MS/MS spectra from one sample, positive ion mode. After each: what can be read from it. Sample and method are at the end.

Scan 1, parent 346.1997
86.095 / 62
132.102 / 38 <C6H14NO2+>
173.129 / 45 <C8H17N2O2+>
187.108 / 37 <C8H15N2O3+>
187.145 / 30 <C9H19N2O2+>
201.124 / 55 <C9H17N2O3+>
204.176 / 48 <C14H22N+>
215.105 / 44
244.166 / 74 <C11H22N3O3+>
247.130 / 41 <C10H19N2O5+ (C5H9NO lost)>
267.206 / 100
328.185 / 30
344.197 / 31
346.199 / 72 <C15H28N3O6+ (precursor)>
-> Ion C15H28N3O6+, likely [M+H]+ of C15H27N3O6; structure open. This scan alone may not settle the call. Retention time: 139 s.

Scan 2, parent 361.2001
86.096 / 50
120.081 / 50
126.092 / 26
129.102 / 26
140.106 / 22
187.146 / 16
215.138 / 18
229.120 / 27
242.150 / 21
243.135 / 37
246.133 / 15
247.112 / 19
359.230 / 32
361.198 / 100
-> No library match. No formula scored well. Fragments with one fitting formula: 86.096 C5H12N+. Retention time: 139 s.

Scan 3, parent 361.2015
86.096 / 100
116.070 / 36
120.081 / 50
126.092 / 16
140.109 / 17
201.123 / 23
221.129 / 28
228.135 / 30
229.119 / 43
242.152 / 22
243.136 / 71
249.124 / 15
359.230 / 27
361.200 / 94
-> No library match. No formula scored well. Fragments with one fitting formula: 140.109 C8H14NO+, 120.081 C8H10N+, 116.070 C5H10NO2+, 86.096 C5H12N+. Retention time: 140 s.

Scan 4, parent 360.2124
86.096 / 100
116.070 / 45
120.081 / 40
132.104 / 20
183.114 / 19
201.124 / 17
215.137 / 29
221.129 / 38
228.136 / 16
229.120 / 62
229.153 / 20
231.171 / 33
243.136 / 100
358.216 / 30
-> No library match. No formula scored well. Losses from the precursor: C5H7NO3 to 231.171. Fragments with one fitting formula: 120.081 C8H10N+, 116.070 C5H10NO2+, 86.096 C5H12N+. Retention time: 141 s.

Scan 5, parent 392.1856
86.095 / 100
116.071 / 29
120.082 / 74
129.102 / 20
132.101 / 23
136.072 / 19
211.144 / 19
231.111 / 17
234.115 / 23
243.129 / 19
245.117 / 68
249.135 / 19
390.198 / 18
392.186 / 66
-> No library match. No formula scored well. Fragments with one fitting formula: 120.082 C8H10N+, 116.071 C5H10NO2+, 86.095 C5H12N+. Retention time: 141 s.

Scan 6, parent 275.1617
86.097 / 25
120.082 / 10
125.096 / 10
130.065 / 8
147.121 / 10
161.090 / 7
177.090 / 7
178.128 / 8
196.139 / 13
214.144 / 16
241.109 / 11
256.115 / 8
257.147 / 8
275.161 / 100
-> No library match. No formula scored well. Fragments with one fitting formula: 86.097 C5H12N+. Retention time: 142 s.

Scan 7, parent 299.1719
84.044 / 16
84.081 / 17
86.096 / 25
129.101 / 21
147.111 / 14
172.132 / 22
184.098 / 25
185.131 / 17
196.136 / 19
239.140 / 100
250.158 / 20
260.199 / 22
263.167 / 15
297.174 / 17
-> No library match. No formula scored well. Fragments with one fitting formula: 86.096 C5H12N+, 84.081 C5H10N+. Retention time: 142 s.

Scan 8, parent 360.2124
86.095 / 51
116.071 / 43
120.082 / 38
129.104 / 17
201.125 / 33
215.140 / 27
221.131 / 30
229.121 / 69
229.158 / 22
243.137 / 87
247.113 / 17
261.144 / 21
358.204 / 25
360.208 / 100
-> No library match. No formula scored well. Fragments with one fitting formula: 120.082 C8H10N+, 116.071 C5H10NO2+. Retention time: 143 s.

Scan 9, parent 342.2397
86.095 / 100 <C5H12N+>
110.072 / 14 <C5H8N3+>
116.069 / 60
129.102 / 29 <C6H13N2O+>
159.096 / 13
199.183 / 72 <C11H23N2O+>
201.124 / 14 <C9H17N2O3+>
227.178 / 56
229.154 / 31 <C11H21N2O3+>
263.141 / 18
284.156 / 15
309.146 / 20
326.169 / 30
340.675 / 17
-> Ion formula probably C17H32N3O4+. Retention time: 143 s.
Candidates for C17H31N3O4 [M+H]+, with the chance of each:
- Ile-Ile-Pro, CCC(C)C(N)C(=O)NC(C(=O)N1CCCC1C(=O)O)C(C)CC, p=0.21
- Ile-Leu-Pro, CCC(C)C(N)C(=O)NC(CC(C)C)C(=O)N1CCCC1C(=O)O, p=0.13
- Leu-Ile-Pro, CCC(C)C(NC(=O)C(N)CC(C)C)C(=O)N1CCCC1C(=O)O, p=0.12
- Leu-Leu-Pro, CC(C)CC(N)C(=O)NC(CC(C)C)C(=O)N1CCCC1C(=O)O, p=0.08
- something else, p=0.46

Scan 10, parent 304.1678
86.096 / 100 <C5H12N+>
125.074 / 31
129.104 / 33 <C6H13N2O+>
132.078 / 50
144.084 / 90
159.092 / 98 <C10H11N2+>
170.056 / 36 <C6H8N3O3+>
188.070 / 53 <C11H10NO2+>
205.096 / 41 <C11H13N2O2+ (C5H9NO lost)>
233.154 / 28 <C15H21O2+ (CHN3O lost)>
267.127 / 36
287.143 / 36
302.167 / 73
304.166 / 93 <C16H22N3O3+ (precursor)>
-> Tentatively Val-trp, CC(C)C(N)C(=O)NC(Cc1c[nH]c2ccccc12)C(=O)O or a related isomer (C16H21N3O3, [M+H]+). Retention time: 143 s.
Candidates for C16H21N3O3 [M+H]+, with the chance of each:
- tryptophylvaline, CC(C)C(NC(=O)C(N)Cc1c[nH]c2ccccc12)C(=O)O, p=0.20
- Val-trp, CC(C)C(N)C(=O)NC(Cc1c[nH]c2ccccc12)C(=O)O, p=0.17
- 2-(2-aminopentanoylamino)-3-(1H-indol-3-yl)propanoic acid, CCCC(N)C(=O)NC(Cc1c[nH]c2ccccc12)C(=O)O, p=0.10
- something else, p=0.53

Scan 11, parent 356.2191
86.094 / 21
110.073 / 10
116.070 / 22 <C5H10NO2+>
120.080 / 16 <C8H10N+>
129.102 / 15 <C6H13N2O+>
131.081 / 9 <C5H11N2O2+>
189.128 / 11 <C13H17O+>
198.090 / 15
229.154 / 10 <C11H21N2O3+>
243.134 / 16 <C11H19N2O4+>
268.203 / 17 <C14H26N3O2+ (C3H4O3 lost)>
354.174 / 13
354.228 / 11
356.220 / 100 <C17H30N3O5+ (precursor)>
-> Ion formula probably C17H30N3O5+. This spectrum alone may not be enough to confirm it. Retention time: 143 s.

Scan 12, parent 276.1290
86.095 / 52
120.082 / 29
135.083 / 24 <C6H15OS+>
153.091 / 26 <C9H13O2+>
163.074 / 24
181.088 / 26 <C10H13O3+ (C2H9NOS lost)>
196.129 / 18
199.097 / 16 <C10H15O4+ (C2H7NS lost)>
205.093 / 18
235.132 / 14
259.102 / 100 <C12H19O4S+ (NH3 lost)>
260.102 / 16
274.150 / 18
276.126 / 66 <C12H22NO4S+ (precursor)>
-> Ion formula probably C12H22NO4S+. This scan alone may not settle the call. Retention time: 144 s.

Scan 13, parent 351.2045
84.081 / 15 <C5H10N+>
86.096 / 14 <C5H12N+>
116.069 / 14
120.080 / 15 <C8H10N+>
123.055 / 100 <C6H7N2O+>
136.076 / 27 <C8H10NO+>
171.113 / 8 <C8H15N2O2+>
193.100 / 8 <C15H13+>
221.095 / 15
234.128 / 9
236.140 / 61 <C12H18N3O2+>
237.146 / 8
349.201 / 10
351.205 / 74 <C17H27N4O4+ (precursor)>
-> Ion C17H27N4O4+, likely [M+H]+ of C17H26N4O4; structure open. This scan alone may not settle the call. Retention time: 144 s.

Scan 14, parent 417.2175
86.096 / 46 <C5H12N+>
116.069 / 20
120.080 / 29 <C8H10N+>
129.103 / 12 <C6H13N2O+>
173.093 / 51 <C7H13N2O3+>
215.142 / 13
217.136 / 31 <C13H17N2O+>
219.139 / 13 <C14H19O2+>
229.158 / 14 <C16H21O+>
245.137 / 14
270.144 / 30 <C12H20N3O4+>
302.152 / 17
415.256 / 21
417.217 / 100 <C21H29N4O5+ (precursor)>
-> Tentatively NC(Cc1ccccc1)C(=O)N1CCCC1C(=O)NCC(=O)N1CCCC1C(=O)O or a related isomer (C21H28N4O5, [M+H]+). This scan alone may not settle the call. Retention time: 144 s.
Candidates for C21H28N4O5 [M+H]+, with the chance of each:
- NC(Cc1ccccc1)C(=O)N1CCCC1C(=O)NCC(=O)N1CCCC1C(=O)O, p=0.56
- O=C(O)CNC(=O)C1CCCN1C(=O)C(Cc1ccccc1)NC(=O)C1CCCN1, p=0.06
- something else, p=0.38

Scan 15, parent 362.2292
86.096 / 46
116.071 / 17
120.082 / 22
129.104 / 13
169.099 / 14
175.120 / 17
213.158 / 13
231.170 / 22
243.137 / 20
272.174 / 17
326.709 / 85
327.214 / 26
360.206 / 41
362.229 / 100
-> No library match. No formula scored well. Fragments with one fitting formula: 129.104 C6H13N2O+, 120.082 C8H10N+, 116.071 C5H10NO2+, 86.096 C5H12N+. Retention time: 145 s.

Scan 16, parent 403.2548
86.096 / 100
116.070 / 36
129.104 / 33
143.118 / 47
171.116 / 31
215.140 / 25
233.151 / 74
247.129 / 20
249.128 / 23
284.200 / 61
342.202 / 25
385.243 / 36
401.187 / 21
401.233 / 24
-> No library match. Ranked ion formulas (unconfirmed): C18H35N4O6+ (76% of fragment height). Losses from the precursor: H2O to 385.243. Fragments with one fitting formula: 129.104 C6H13N2O+, 116.070 C5H10NO2+, 86.096 C5H12N+. Retention time: 145 s.

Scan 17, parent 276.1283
86.094 / 12
120.082 / 100
130.086 / 25
135.081 / 21 <C9H11O+>
153.093 / 9
163.073 / 15
181.088 / 28 <C10H13O3+ (C2H9NOS lost)>
199.099 / 9
218.119 / 8
239.132 / 9
241.106 / 8
259.099 / 24 <C12H19O4S+ (NH3 lost)>
260.107 / 13
276.132 / 22
-> Composition C12H22NO4S+; not identified further. This scan alone may not settle the call. Retention time: 145 s.

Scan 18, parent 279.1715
84.079 / 5
86.096 / 15 <C5H12N+>
116.069 / 4
120.081 / 100 <C8H10N+>
121.083 / 16
130.106 / 3
132.102 / 7 <C6H14NO2+>
143.116 / 7
147.116 / 3
159.096 / 4
225.111 / 5
233.165 / 10 <C14H21N2O+ (CH2O2 lost)>
243.123 / 4
279.171 / 57 <C15H23N2O3+ (precursor)>
-> Tentatively Phenylalanylisoleucine, CCC(C)C(NC(=O)C(N)Cc1ccccc1)C(=O)O or a related isomer (C15H22N2O3, [M+H]+). This scan alone may not settle the call. Retention time: 146 s.
Candidates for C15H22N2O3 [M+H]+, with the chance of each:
- Phenylalanylisoleucine, CCC(C)C(NC(=O)C(N)Cc1ccccc1)C(=O)O, p=0.09
- CC(C)(C)C(NC(=O)C(N)Cc1ccccc1)C(=O)O, p=0.04
- something else, p=0.87

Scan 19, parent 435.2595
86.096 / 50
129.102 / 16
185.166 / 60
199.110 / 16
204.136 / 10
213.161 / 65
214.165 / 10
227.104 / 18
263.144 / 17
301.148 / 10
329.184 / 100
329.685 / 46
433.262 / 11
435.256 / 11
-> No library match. No formula scored well. Fragments with one fitting formula: 86.096 C5H12N+. Retention time: 146 s.

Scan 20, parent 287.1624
85.039 / 16 <C3H5N2O+>
86.096 / 3 <C5H12N+>
120.081 / 2 <C8H10N+>
129.102 / 2 <C6H13N2O+>
139.110 / 2
149.098 / 2
185.121 / 2
185.168 / 2
208.135 / 2 <C12H18NO2+ (CH5NO3 lost)>
209.126 / 5
227.141 / 6 <C11H19N2O3+ (C2H4O2 lost)>
251.140 / 3 <C13H19N2O3+ (2 H2O lost)>
269.150 / 6 <C13H21N2O4+ (H2O lost)>
287.162 / 100 <C13H23N2O5+ (precursor)>
-> Ion formula probably C13H23N2O5+. This spectrum alone may not be enough to confirm it. Retention time: 148 s.

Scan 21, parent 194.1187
92.056 / 5
120.080 / 87 <C8H10N+ phenylalanine immonium>
121.081 / 5
131.050 / 4 <C9H7O+ (C2H9NO lost)>
165.021 / 4
171.990 / 4
177.051 / 4
177.073 / 4
177.112 / 8
190.019 / 3
194.118 / 100 <C11H16NO2+ (precursor)>
-> [M+H]+ of C11H15NO2, probably Ethyl L-phenylalanate, CCOC(=O)C(N)Cc1ccccc1. This scan alone may not settle the call. Retention time: 149 s.
Candidates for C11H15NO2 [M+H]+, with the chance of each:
- Ethyl L-phenylalanate, CCOC(=O)C(N)Cc1ccccc1, p=0.76
- something else, p=0.24

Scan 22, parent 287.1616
85.039 / 15 <C3H5N2O+>
86.096 / 3 <C5H12N+>
119.086 / 1 <C9H11+>
139.113 / 1 <C9H15O+>
163.114 / 2
185.118 / 3 <C10H17O3+>
208.131 / 2
209.123 / 4
227.142 / 5
251.141 / 5 <C13H19N2O3+ (2 H2O lost)>
257.251 / 2
269.148 / 5 <C13H21N2O4+ (H2O lost)>
270.150 / 1
287.161 / 100 <C13H23N2O5+ (precursor)>
-> Ion formula probably C13H23N2O5+. This spectrum alone may not be enough to confirm it. Retention time: 149 s.

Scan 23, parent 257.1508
84.045 / 8 <C4H6NO+>
86.097 / 9 <C5H12N+>
98.059 / 28 <C5H8NO+>
126.056 / 42 <C6H8NO2+>
140.075 / 8
147.115 / 9
182.117 / 13 <C10H16NO2+ (C2H5NO2 lost)>
211.145 / 45 <C11H19N2O2+ (CH2O2 lost)>
221.120 / 7
239.098 / 9
239.141 / 50 <C12H19N2O3+ (H2O lost)>
240.134 / 7
241.133 / 8
257.151 / 100
-> Ion C12H21N2O4+, likely [M+H]+ of C12H20N2O4; structure open. Retention time: 149 s.

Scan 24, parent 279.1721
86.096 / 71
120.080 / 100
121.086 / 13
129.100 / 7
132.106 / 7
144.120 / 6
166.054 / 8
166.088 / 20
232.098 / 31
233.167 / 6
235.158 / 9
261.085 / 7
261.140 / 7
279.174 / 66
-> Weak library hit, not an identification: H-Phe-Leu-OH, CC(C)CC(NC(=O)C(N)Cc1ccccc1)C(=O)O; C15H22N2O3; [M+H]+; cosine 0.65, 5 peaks. Ranked ion formulas (unconfirmed): C15H23N2O3+ (49% of fragment height). If right, neutral C15H22N2O3, [M+H]+. If C15H23N2O3+: fragments: 233.167 C14H21N2O+, 166.088 C9H12NO2+, 120.080 C8H10N+, 86.096 C5H12N+. Retention time: 150 s.

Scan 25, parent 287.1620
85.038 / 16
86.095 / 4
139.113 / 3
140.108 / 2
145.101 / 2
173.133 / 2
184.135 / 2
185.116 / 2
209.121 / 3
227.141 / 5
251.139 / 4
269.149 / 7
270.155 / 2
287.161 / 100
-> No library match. Ranked ion formulas (unconfirmed): C13H23N2O5+ (66% of fragment height). Losses from the precursor: C2H4O2 to 227.141. Fragments with one fitting formula: 173.133 C13H17+, 140.108 C8H14NO+, 139.113 C9H15O+, 85.038 C3H5N2O+. Retention time: 150 s.

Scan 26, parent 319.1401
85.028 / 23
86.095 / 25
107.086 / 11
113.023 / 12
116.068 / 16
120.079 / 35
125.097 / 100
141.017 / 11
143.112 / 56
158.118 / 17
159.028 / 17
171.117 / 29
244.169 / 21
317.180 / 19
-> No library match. No formula scored well. Fragments with one fitting formula: 107.086 C8H11+, 86.095 C5H12N+. Retention time: 151 s.

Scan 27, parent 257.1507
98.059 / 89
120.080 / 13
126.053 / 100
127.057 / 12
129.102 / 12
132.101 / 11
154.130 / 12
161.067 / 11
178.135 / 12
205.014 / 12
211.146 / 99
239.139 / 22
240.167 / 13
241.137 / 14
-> Ion formula probably C12H21N2O4+. Retention time: 152 s.

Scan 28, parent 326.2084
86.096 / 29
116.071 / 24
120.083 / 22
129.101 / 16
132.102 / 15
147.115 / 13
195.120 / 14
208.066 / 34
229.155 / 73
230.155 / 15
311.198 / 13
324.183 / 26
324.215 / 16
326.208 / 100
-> Composition C16H28N3O4+; not identified further. This scan alone may not settle the call. Retention time: 152 s.

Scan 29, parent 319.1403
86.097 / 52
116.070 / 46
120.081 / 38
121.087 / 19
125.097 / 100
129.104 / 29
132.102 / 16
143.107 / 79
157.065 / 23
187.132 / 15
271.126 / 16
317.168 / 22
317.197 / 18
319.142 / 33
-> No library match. Ranked ion formulas (unconfirmed): C15H19N4O4+ (63% of fragment height). Losses from the precursor: C6H8O6 to 143.107. Fragments with one fitting formula: 125.097 C8H13O+, 120.081 C8H10N+, 116.070 C5H10NO2+, 86.097 C5H12N+. Retention time: 153 s.

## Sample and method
Species: Mus musculus
Acquired on: maXis
Antibiotics: none
Treatment: high-fat diet
Material: feces
Method: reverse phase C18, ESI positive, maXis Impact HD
Health: NASH, obesity, CD8KO
Genotype: Cd8a knockout
Time: 6 months
Strain: C57Bl/6
Extract: ethanol-water (9:1)
Data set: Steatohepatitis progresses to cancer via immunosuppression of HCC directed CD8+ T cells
